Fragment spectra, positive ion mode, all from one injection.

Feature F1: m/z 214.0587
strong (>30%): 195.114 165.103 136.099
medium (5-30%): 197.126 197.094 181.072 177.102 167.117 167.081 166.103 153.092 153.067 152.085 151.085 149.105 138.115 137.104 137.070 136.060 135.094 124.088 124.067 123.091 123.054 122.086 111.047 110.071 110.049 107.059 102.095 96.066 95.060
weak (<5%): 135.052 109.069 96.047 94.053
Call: By mass alone: 110.071 C5H8N3+. No confident formula. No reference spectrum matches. Retention 15 s.

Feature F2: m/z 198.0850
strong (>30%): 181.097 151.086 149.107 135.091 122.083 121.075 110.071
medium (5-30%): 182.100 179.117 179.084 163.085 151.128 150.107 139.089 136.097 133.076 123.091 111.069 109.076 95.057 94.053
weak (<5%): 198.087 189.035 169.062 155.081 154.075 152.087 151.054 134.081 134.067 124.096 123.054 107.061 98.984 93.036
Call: The ion is C6H13N3NaO3+. Another ion of the same compound would help confirm this. Much of the strong signal is not assigned to this ion. Retention 16 s.

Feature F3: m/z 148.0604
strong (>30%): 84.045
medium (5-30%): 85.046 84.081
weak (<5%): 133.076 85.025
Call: Tentatively glutamic acid, NC(CCC(=O)O)C(=O)O (C5H9NO4, [M+H]+). Class: Carboxylic acids and derivatives. Estimated probability 0.67. Retention 17 s.
Candidates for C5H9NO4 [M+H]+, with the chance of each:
glutamic acid, NC(CCC(=O)O)C(=O)O, p=67%
4-amino-4-(dioxiran-3-yl)butanoic acid, NC(CCC(=O)O)C1OO1, p=3%
other, p=30%
Annotated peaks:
m/z 84.045 C4H6NO+ (CH2O2 + H2O lost)

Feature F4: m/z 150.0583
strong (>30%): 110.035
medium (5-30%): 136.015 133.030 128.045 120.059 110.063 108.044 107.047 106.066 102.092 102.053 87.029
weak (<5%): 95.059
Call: Tentative composition C5H12NO2S+. A better scan would help confirm this. Much of the strong signal is not assigned to this ion. Retention 20 s.

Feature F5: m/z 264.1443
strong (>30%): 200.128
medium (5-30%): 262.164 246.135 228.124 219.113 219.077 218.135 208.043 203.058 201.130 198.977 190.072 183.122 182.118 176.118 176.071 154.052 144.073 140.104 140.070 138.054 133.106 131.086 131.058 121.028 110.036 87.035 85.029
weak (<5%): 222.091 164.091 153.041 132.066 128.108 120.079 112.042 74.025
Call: Tentative composition C11H22NO6+. Estimated probability 0.80. Retention 24 s.
Annotated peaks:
m/z 200.128 C10H18NO3+ (CH2O2 + H2O lost)
m/z 182.118 C10H16NO2+ (CH6O4 lost)
m/z 176.071 C10H10NO2+ (CH12O4 lost)
m/z 164.091 C6H14NO4+ (C5H8O2 lost)
m/z 140.070 C7H10NO2+ (C4H12O4 lost)
m/z 138.054 C7H8NO2+ (C4H14O4 lost)
m/z 132.066 C5H10NO3+ (C6H12O3 lost)
m/z 131.086 C10H11+ (CH11NO6 lost)
m/z 121.028 C7H5O2+ (C4H17NO4 lost)

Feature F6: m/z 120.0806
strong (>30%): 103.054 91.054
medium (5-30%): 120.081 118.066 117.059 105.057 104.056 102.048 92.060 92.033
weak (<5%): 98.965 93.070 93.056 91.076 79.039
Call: The ion is C8H10N+. A better scan would help confirm this. Estimated probability 0.98. Retention 28 s.
Annotated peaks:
m/z 120.081 C8H10N+ precursor
m/z 103.054 C8H7+ (NH3 lost)
m/z 91.054 C7H7+ (CH3N lost)

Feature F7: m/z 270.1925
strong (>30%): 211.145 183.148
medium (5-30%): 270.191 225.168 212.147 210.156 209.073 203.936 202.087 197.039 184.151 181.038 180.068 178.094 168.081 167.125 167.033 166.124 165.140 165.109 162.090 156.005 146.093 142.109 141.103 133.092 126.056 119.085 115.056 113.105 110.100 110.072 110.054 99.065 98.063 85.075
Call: C12H24N5O2+; most likely C12H23N5O2 as [M+H]+. No structure assigned. Class: Carboxylic acids and derivatives. Estimated probability 0.75. Retention 41 s.
Candidates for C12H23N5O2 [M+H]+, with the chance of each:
cyclo(L-Leu-Arg), CC(C)CC1NC(=O)C(CCCNC(=N)N)NC1=O, p=40%
CCC(C)C1NC(=O)C(CCCNC(=N)N)NC1=O (in silico), p=4%
other, p=56%
Annotated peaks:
m/z 270.191 C12H24N5O2+ precursor
m/z 211.145 C11H19N2O2+ (CH5N3 lost)
m/z 183.148 C10H19N2O+ (C2H5N3O lost)
m/z 142.109 C5H12N5+ (C7H12O2 lost)
m/z 141.103 C7H13N2O+ (C5H11N3O lost)
m/z 119.085 C9H11+ (C3H13N5O2 lost)

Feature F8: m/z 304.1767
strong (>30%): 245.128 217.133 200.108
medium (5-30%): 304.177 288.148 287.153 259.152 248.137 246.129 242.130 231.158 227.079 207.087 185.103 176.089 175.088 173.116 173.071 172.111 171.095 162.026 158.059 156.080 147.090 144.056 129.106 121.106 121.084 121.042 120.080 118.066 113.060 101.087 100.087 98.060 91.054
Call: [M+H]+ of C15H21N5O2; probably N=C(N)NCCCC1NC(=O)C(Cc2ccccc2)NC1=O or a near isomer. Class: Carboxylic acids and derivatives. Estimated probability 0.75. Retention 44 s.
Candidates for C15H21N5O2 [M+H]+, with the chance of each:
N=C(N)NCCCC1NC(=O)C(Cc2ccccc2)NC1=O, p=75%
other, p=25%
Annotated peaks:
m/z 304.177 C15H22N5O2+ precursor
m/z 245.128 C14H17N2O2+ (CH5N3 lost)
m/z 217.133 C13H17N2O+ (C2H5N3O lost)
m/z 207.087 C9H11N4O2+ (C6H11N lost)
m/z 185.103 C7H13N4O2+ (C8H9N lost)
m/z 173.071 C10H9N2O+ (C5H13N3O lost)
m/z 158.059 C10H8NO+ (C5H14N4O lost)
m/z 156.080 C11H10N+ (C4H12N4O2 lost)
m/z 144.056 C8H6N3+ (C7H16N2O2 lost)
m/z 120.080 C8H10N+ (C7H12N4O2 lost)
m/z 118.066 C8H8N+ (C7H14N4O2 lost)
m/z 113.060 C6H9O2+ (C9H13N5 lost)
m/z 100.087 C4H10N3+
m/z 98.060 C5H8NO+
m/z 91.054 C7H7+

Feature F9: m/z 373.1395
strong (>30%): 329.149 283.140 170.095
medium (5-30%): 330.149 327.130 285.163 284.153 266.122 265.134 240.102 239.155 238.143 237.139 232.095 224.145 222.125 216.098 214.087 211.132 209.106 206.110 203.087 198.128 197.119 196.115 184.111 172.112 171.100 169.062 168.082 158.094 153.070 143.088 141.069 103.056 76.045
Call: Neutral losses: CO2 to 329.149. By mass alone: 153.070 C12H9+. No confident formula. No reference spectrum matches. Retention 78 s.

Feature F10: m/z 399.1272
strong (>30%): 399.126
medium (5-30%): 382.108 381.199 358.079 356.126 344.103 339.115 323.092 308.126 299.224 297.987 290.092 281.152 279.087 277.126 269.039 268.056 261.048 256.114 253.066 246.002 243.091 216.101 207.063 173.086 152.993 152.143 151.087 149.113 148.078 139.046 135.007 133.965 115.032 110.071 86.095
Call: Tentative composition C17H20N4NaO6+. A better scan would help confirm this. Retention 166 s.

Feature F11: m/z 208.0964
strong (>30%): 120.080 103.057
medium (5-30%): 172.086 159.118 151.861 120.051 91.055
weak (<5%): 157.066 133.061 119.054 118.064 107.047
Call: [M+H]+ of C11H13NO3, probably N-acetylphenylalanine, CC(=O)NC(Cc1ccccc1)C(=O)O. Class: Carboxylic acids and derivatives. A better scan would help confirm this. Estimated probability 0.84. Retention 171 s.
Candidates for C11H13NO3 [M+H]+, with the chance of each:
N-acetylphenylalanine, CC(=O)NC(Cc1ccccc1)C(=O)O, p=84%
other, p=16%
Annotated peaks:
m/z 120.080 C8H10N+ phenylalanine immonium
m/z 118.064 C8H8N+ (C3H6O3 lost)
m/z 91.055 C7H7+ benzyl/tropylium

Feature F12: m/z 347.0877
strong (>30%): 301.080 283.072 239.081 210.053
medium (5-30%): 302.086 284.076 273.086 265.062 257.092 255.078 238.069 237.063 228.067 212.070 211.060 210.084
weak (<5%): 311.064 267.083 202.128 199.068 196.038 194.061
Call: C16H15N2O7+; most likely C16H14N2O7 as [M+H]+. No structure assigned. Estimated probability 0.76. Retention 173 s.
Annotated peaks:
m/z 283.072 C15H11N2O4+ (CH2O2 + H2O lost)
m/z 273.086 C14H13N2O4+ (C2H2O3 lost)
m/z 257.092 C14H13N2O3+ (C2H2O4 lost)
m/z 239.081 C14H11N2O2+ (C2H4O5 lost)
m/z 237.063 C11H11NO5+•
m/z 212.070 C13H10NO2+ (C3H5NO5 lost)
m/z 211.060 C10H11O5+ (C6H4N2O2 lost)

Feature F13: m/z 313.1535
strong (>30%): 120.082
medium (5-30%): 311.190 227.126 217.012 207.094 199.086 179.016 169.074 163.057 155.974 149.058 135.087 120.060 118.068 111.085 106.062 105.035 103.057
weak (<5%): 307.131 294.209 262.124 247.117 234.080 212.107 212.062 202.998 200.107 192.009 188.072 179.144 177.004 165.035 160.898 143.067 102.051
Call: The ion is C18H21N2O3+. A better scan would help confirm this. Retention 188 s.

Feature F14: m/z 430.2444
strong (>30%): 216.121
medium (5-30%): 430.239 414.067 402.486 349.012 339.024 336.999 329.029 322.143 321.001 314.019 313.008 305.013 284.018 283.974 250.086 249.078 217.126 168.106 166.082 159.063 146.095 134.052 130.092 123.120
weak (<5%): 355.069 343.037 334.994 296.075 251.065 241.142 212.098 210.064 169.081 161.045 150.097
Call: Tentative composition C22H32N5O4+. Estimated probability 0.54. Retention 202 s.
Annotated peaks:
m/z 430.239 C22H32N5O4+ precursor
m/z 322.143 C20H20NO3+ (C2H12N4O lost)
m/z 241.142 C13H21O4+ (C9H11N5 lost)
m/z 166.082 C4H12N3O4+
m/z 161.045 C7H5N4O+
m/z 146.095 C10H12N+

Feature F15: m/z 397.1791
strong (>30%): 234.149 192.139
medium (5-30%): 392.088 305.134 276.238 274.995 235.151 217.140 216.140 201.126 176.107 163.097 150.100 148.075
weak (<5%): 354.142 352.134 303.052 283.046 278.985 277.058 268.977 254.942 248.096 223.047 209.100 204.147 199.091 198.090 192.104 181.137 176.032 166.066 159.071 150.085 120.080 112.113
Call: Tentative composition C19H29N2O5S+. Class: Carboxylic acids and derivatives. A better scan would help confirm this. Estimated probability 0.79. Retention 215 s.
Annotated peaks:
m/z 234.149 C14H20NO2+ (C5H9NO3S lost)
m/z 209.100 C12H17OS+ (C7H12N2O4 lost)
m/z 192.139 C12H18NO+
m/z 192.104 C8H18NO2S+
m/z 176.107 C11H14NO+
m/z 163.097 C7H15O4+
m/z 148.075 C9H10NO+
m/z 120.080 C8H10N+
m/z 112.113 C7H14N+

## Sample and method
Source: Mus musculus
MS platform: impact
Run details: material: caecum tissue; health: healthy; method: C18 RP-UHPLC, Bruker Maxis Impact, positive ESI; extract: methanol-water (1:1)
Study: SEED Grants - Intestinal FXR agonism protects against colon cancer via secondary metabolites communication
